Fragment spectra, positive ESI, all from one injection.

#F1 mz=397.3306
{"peaks": {"81.070": [15, "C6H9+"], "83.086": [12, "C6H11+"], "93.070": [5, "C7H9+"], "95.085": [26, "C7H11+"], "97.101": [8, "C7H13+"], "107.086": [9, "C8H11+"], "109.101": [23, "C8H13+"], "111.080": [12, "C7H11O+"], "111.117": [6, "C8H15+"], "121.101": [12, "C9H13+"], "123.080": [6, "C8H11O+"], "123.117": [10, "C9H15+"], "125.096": [20, "C8H13O+"], "135.117": [7, "C10H15+"], "137.096": [9, "C9H13O+"], "149.133": [6, "C11H17+"], "154.078": 37, "167.107": [13, "C10H15O2+"], "171.101": [40, "C9H15O3+"], "214.945": 9, "223.205": [6, "C15H27O+"], "272.966": 7, "274.981": 23, "333.314": [12, "C23H41O+"], "353.028": 12, "361.309": [9, "C24H41O2+"], "369.023": 100, "379.320": [12, "C24H43O3+"]}}
-> Ion formula C24H45O4+; adduct and structure open. Retention time: 408 s.

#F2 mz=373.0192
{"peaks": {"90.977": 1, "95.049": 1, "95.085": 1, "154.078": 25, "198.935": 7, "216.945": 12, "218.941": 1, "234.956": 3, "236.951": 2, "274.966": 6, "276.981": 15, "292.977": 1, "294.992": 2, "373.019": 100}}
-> Likely inorganic or metal-containing ion. Retention time: 409 s.

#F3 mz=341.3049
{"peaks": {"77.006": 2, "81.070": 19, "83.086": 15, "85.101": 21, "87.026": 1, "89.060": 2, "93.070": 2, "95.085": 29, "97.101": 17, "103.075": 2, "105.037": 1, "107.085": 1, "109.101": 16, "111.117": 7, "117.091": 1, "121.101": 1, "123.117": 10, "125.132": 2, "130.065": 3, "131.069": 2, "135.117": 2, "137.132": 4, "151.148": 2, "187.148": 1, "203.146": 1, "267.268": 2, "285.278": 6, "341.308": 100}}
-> Ranked ion formulas (unconfirmed): C21H41O3+ (score 0.88, explains 91%). Assuming C21H41O3+: assigned ions: 285.278 C18H37O2+, 267.268 C18H35O+, 187.148 C14H19+, 151.148 C11H19+, 137.132 C10H17+, 135.117 C10H15+, 125.132 C9H17+, 123.117 C9H15+, 121.101 C9H13+, 111.117 C8H15+, 109.101 C8H13+, 103.075 C5H11O2+, 97.101 C7H13+, 95.085 C7H11+, 93.070 C7H9+, 85.101 C6H13+, 83.086 C6H11+, 81.070 C6H9+. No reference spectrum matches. Retention time: 411 s.

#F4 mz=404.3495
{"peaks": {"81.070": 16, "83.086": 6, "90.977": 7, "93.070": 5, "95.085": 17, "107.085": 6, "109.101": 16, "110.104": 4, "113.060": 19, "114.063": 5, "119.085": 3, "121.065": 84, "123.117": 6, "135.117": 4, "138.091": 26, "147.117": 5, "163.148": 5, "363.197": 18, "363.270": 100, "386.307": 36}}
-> By mass alone: 163.148 C12H19+, 123.117 C9H15+, 121.065 C8H9O+, 113.060 C6H9O2+, 109.101 C8H13+, 107.085 C8H11+, 95.085 C7H11+, 93.070 C7H9+, 83.086 C6H11+, 81.070 C6H9+. No confident formula. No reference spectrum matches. Retention time: 411 s.

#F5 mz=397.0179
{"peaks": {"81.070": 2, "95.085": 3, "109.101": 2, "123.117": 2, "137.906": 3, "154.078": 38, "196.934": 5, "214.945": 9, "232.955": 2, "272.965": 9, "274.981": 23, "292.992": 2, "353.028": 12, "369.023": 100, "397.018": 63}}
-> Losses from the precursor: CO to 369.023, CO2 to 353.028. Ranked ion formulas (unconfirmed): C19H14BrN2O3+ (score 0.29, explains 89%). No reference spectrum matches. Retention time: 412 s.

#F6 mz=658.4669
{"peaks": {"81.070": [13, "C6H9+"], "89.060": 20, "93.070": 4, "95.085": 4, "107.049": [18, "C7H7O+"], "107.085": [4, "C8H11+"], "109.101": [4, "C8H13+"], "113.060": [14, "C6H9O2+"], "121.101": 4, "133.086": 7, "135.081": [4, "C9H11O+"], "149.060": [5, "C9H9O2+"], "163.112": [24, "C11H15O+"], "177.113": 4, "219.174": [30, "C15H23O+"], "220.177": 12, "251.127": [95, "C14H19O4+"], "277.214": 4, "307.190": [100, "C18H27O4+"], "363.248": 4, "399.178": 22, "417.191": [35, "C23H29O7+"], "447.342": 5, "455.242": 14, "473.252": [18, "C27H37O7+"], "511.302": 17, "641.423": 5, "658.473": [21, "precursor"]}}
-> Ion C39H64NO7+, likely [M+NH4]+ of C39H60O7; structure open. Class: Benzene and substituted derivatives. Retention time: 412 s.
Chance of each structure for C39H60O7 [M+NH4]+: CC(CO)(COC(=O)CCc1cc(C(C)(C)C)c(O)c(C(C)(C)C)c1)COC(=O)CCc1cc(C(C)(C)C)c(O)c(C(C)(C)C)c1 (in silico) 0.16 | other 0.84

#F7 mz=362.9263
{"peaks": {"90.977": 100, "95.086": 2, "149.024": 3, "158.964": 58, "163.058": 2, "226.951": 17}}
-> Reads as salt cluster ion (C5H5O10Na6+). Retention time: 416 s.

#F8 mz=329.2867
{"peaks": {"77.006": [3, "C2H5OS+"], "81.070": [4, "C6H9+"], "83.086": [11, "C6H11+"], "85.101": [4, "C6H13+"], "87.026": [8, "C4H7S+"], "91.021": [2, "C3H7OS+"], "95.085": [5, "C7H11+"], "97.101": [12, "C7H13+"], "101.042": [2, "C5H9S+"], "105.037": [1, "C4H9OS+"], "109.101": [3, "C8H13+"], "111.117": [5, "C8H15+"], "115.058": [1, "C6H11S+"], "119.052": [1, "C5H11OS+"], "123.117": [1, "C9H15+"], "125.132": [1, "C9H17+"], "129.073": [1, "C7H13S+"], "147.083": [1, "C7H15OS+"], "157.104": [1, "C9H17S+"], "161.100": [1, "C8H17OS+"], "175.115": [1, "C9H19OS+"], "189.131": [1, "C10H21OS+"], "203.147": [1, "C11H23OS+"], "213.167": [1, "C13H25S+"], "227.182": [1, "C14H27S+"], "231.177": [2, "C13H27OS+"], "311.276": [2, "C20H39S+"], "329.287": [100, "precursor"]}}
-> Ion C20H41OS+, likely [M+H]+ of C20H40OS; structure open. Retention time: 417 s.

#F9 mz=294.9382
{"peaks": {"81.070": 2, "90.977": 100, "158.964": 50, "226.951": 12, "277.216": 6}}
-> Likely inorganic or metal-containing ion. Retention time: 421 s.

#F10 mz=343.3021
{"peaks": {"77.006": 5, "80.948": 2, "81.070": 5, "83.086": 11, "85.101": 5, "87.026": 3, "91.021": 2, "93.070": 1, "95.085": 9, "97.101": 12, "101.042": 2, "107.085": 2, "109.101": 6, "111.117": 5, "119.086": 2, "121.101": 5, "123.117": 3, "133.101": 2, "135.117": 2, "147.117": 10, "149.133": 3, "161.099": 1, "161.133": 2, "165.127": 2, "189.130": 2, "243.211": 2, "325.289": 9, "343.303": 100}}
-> Ranked ion formulas (unconfirmed): C21H43OS+ (score 0.62, explains 90%). The first would be C21H42OS as [M+H]+. Assuming C21H43OS+: fragment formulas: 189.130 C10H21OS+, 161.099 C8H17OS+, 149.133 C11H17+, 135.117 C10H15+, 123.117 C9H15+, 121.101 C9H13+, 111.117 C8H15+, 109.101 C8H13+, 107.085 C8H11+, 101.042 C5H9S+, 97.101 C7H13+, 95.085 C7H11+, 93.070 C7H9+, 91.021 C3H7OS+, 87.026 C4H7S+, 85.101 C6H13+, 83.086 C6H11+, 81.070 C6H9+, 77.006 C2H5OS+. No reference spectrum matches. Retention time: 422 s.

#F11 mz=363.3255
{"peaks": {"81.070": [14, "C6H9+"], "83.086": [12, "C6H11+"], "85.101": [9, "C6H13+"], "90.977": 100, "93.070": [7, "C7H9+"], "95.085": [26, "C7H11+"], "97.101": [14, "C7H13+"], "99.080": [9, "C6H11O+"], "107.085": [20, "C8H11+"], "109.101": [28, "C8H13+"], "111.080": [7, "C7H11O+"], "111.117": [8, "C8H15+"], "113.096": [7, "C7H13O+"], "121.101": [57, "C9H13+"], "123.117": [12, "C9H15+"], "135.117": [17, "C10H15+"], "137.132": 4, "149.132": [8, "C11H17+"], "153.091": [5, "C9H13O2+"], "158.964": 59, "163.148": [5, "C12H19+"], "167.107": [16, "C10H15O2+"], "177.164": [8, "C13H21+"], "226.952": 16, "289.288": [32, "C21H37+"], "307.299": 4, "345.315": [10, "C24H41O+"], "363.326": [27, "precursor"]}}
-> Best ion formula, uncertain: C24H43O2+. Retention time: 426 s.

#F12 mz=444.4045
{"peaks": {"81.070": [30, "C6H9+"], "83.086": [16, "C6H11+"], "85.101": [6, "C6H13+"], "93.070": [9, "C7H9+"], "95.085": [32, "C7H11+"], "96.089": 5, "97.101": [22, "C7H13+"], "107.085": [16, "C8H11+"], "109.101": [30, "C8H13+"], "110.105": 8, "111.117": [8, "C8H15+"], "113.060": [8, "C6H9O2+"], "119.085": [7, "C9H11+"], "121.101": [9, "C9H13+"], "123.117": [16, "C9H15+"], "133.100": [5, "C10H13+"], "134.105": 5, "135.116": [10, "C10H15+"], "143.070": [10, "C7H11O3+"], "149.132": [9, "C11H17+"], "171.102": [10, "C9H15O3+"], "173.097": 6, "177.163": 6, "191.106": 6, "363.325": [9, "C24H43O2+"], "381.338": [6, "C24H45O3+"], "403.300": 100, "426.384": 14}}
-> Best ion formula, uncertain: C26H54NO4+. This scan alone may not settle the call. Retention time: 428 s.
Chance of each structure for C26H50O4 [M+NH4]+: 9-heptadecan-9-yloxy-9-oxononanoic acid, CCCCCCCCC(CCCCCCCC)OC(=O)CCCCCCCC(=O)O 0.14 | Diethyl docosanedioate, CCOC(=O)CCCCCCCCCCCCCCCCCCCCC(=O)OCC 0.05 | 8-O-heptadecan-9-yl 1-O-methyl octanedioate, CCCCCCCCC(CCCCCCCC)OC(=O)CCCCCCC(=O)OC 0.04 | CCCCCCCCCCCCCCCC(=O)OC(CCCCCCCC)C(=O)O (in silico) 0.03 | other 0.74

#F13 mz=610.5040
{"peaks": {"79.054": [11, "C6H7+"], "81.070": [28, "C6H9+"], "83.086": [10, "C6H11+"], "93.070": [20, "C7H9+"], "95.085": [26, "C7H11+"], "97.101": [9, "C7H13+"], "105.070": [7, "C8H9+"], "107.085": [20, "C8H11+"], "109.101": [13, "C8H13+"], "119.085": [10, "C9H11+"], "121.101": [25, "C9H13+"], "123.117": [9, "C9H15+"], "133.101": [13, "C10H13+"], "135.117": [20, "C10H15+"], "145.101": [7, "C11H13+"], "147.117": [11, "C11H15+"], "149.133": [20, "C11H17+"], "151.112": [7, "C10H15O+"], "159.117": [12, "C12H15+"], "161.132": [8, "C12H17+"], "195.138": [25, "C12H19O2+"], "213.148": [10, "C12H21O3+"], "259.205": [10, "C18H27O+"], "275.200": [8, "C18H27O2+"], "277.216": [100, "C18H29O2+"], "279.231": [18, "C18H31O2+"], "295.226": [21, "C18H31O3+"], "299.257": [8, "C18H35O3+"]}}
-> Ion C36H68NO6+, likely [M+NH4]+ of C36H64O6; structure open. Retention time: 429 s.

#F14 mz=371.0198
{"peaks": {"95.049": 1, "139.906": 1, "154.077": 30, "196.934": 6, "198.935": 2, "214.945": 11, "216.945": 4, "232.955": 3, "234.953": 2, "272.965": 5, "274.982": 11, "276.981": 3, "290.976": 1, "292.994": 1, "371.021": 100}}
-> Likely inorganic or metal-containing ion. Retention time: 430 s.

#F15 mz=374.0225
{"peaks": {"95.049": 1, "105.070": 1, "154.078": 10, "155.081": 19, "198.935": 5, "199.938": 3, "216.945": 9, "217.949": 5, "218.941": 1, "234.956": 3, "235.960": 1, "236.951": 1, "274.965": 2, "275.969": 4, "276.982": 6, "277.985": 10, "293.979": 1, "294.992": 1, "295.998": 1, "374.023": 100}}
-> Likely inorganic or metal-containing ion. Retention time: 433 s.

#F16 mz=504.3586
{"peaks": {"81.070": 2, "249.068": [11, "C13H14O3P+"], "263.046": 3, "264.268": [8, "C18H34N+"], "305.129": [35, "C17H22O3P+"], "319.110": 7, "361.193": [100, "C21H30O3P+"], "375.172": 16, "417.255": [59, "C25H38O3P+"], "431.235": 7, "463.298": 4, "473.318": [53, "C29H46O3P+"], "487.299": 6}}
-> Best ion formula, uncertain: C30H51NO3P+. This ion alone may not settle the call. Retention time: 439 s.

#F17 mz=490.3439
{"peaks": {"249.067": [13, "C13H14O3P+"], "305.129": [36, "C17H22O3P+"], "361.193": [100, "C21H30O3P+"], "417.255": [50, "C25H38O3P+"], "473.318": [41, "C29H46O3P+"]}}
-> Best ion formula, uncertain: C29H49NO3P+. Class: Benzene and substituted derivatives. Retention time: 440 s.
Chance of each structure for C29H45O3P [M+NH4]+: bis(2,4-ditert-butylphenyl) methyl phosphite, COP(Oc1ccc(C(C)(C)C)cc1C(C)(C)C)Oc1ccc(C(C)(C)C)cc1C(C)(C)C 0.30 | CC(C)(C)c1ccc(OP(C)(=O)Oc2ccc(C(C)(C)C)cc2C(C)(C)C)c(C(C)(C)C)c1 0.11 | other 0.59

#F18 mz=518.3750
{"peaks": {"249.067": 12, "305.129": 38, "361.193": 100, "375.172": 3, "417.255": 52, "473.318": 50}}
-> Losses from the precursor: C2H7N to 473.318. Ranked ion formulas (unconfirmed): C31H53NO3P+ (score 0.19, explains 95%). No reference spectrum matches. Retention time: 440 s.

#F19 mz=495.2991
{"peaks": {"81.015": 3, "81.070": [17, "C6H9+"], "83.086": [3, "C6H11+"], "93.070": [7, "C7H9+"], "95.086": [25, "C7H11+"], "97.101": [5, "C7H13+"], "107.086": [4, "C8H11+"], "109.101": [15, "C8H13+"], "121.101": [7, "C9H13+"], "123.117": [8, "C9H15+"], "133.101": [4, "C10H13+"], "135.117": [5, "C10H15+"], "137.133": [5, "C10H17+"], "147.117": [4, "C11H15+"], "149.132": [5, "C11H17+"], "156.886": 4, "244.296": 4, "303.716": 3, "477.373": 5, "495.299": [100, "precursor"]}}
-> Best ion formula, uncertain: C29H45NaO3P+. Class: Benzene and substituted derivatives. This ion alone may not settle the call. Retention time: 440 s.

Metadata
Sample origin: Homo sapiens
Mass spectrometer: Q Exactive
Study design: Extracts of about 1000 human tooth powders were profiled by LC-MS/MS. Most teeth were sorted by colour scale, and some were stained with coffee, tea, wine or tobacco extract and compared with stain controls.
Preparation in this study: Tooth powder extracted with methanol-water (1:1); internal standards sulfamethizole and sulfachloropyridazine; reverse phase C18 LC, ESI positive, Q Exactive.
Extract: methanol-water (1:1)
Clinical group: no disease reported
Method: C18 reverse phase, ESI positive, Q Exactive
Material: tooth powder
Data set: phase2 1000 teeth
